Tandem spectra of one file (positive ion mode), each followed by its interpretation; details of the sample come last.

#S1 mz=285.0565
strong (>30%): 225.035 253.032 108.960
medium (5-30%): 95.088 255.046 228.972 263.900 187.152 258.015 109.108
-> Mass differences fit CH2O to 255.046, C2H4O2 to 225.035. Elutes at 4.0 min.

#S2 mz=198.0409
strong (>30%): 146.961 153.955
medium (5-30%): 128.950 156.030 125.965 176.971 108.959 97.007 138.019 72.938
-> Mass differences fit C2H2O to 156.030, C2H4O2 to 138.019. Elutes at 4.0 min.

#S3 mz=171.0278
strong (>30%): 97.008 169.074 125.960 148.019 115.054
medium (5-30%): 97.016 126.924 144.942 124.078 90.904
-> Ion formula probably C7H7O5+. May be an in-source fragment. Some main peaks are unassigned, so the spectrum may be mixed. Elutes at 4.2 min.

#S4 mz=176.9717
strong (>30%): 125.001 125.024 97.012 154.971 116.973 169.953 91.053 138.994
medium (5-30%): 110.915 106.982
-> No annotation. Elutes at 4.3 min.

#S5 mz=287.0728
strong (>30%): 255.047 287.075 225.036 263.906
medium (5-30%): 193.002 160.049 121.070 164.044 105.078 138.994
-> Mass differences fit CH4O to 255.047. Elutes at 4.4 min.

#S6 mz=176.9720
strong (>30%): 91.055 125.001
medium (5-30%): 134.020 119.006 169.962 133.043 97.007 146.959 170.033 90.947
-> No annotation. Elutes at 4.7 min.

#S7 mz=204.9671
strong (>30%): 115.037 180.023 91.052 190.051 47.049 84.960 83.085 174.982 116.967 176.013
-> Unknown. Elutes at 4.8 min.

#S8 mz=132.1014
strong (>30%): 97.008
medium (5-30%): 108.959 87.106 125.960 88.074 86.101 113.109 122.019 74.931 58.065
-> Ion formula probably C6H14NO2+. Some main peaks are unassigned, so the spectrum may be mixed. Elutes at 5.2 min.

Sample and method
Species: Dictyotales
Mass spectrometer: UHPLC-ESI-MS qTof
Preparation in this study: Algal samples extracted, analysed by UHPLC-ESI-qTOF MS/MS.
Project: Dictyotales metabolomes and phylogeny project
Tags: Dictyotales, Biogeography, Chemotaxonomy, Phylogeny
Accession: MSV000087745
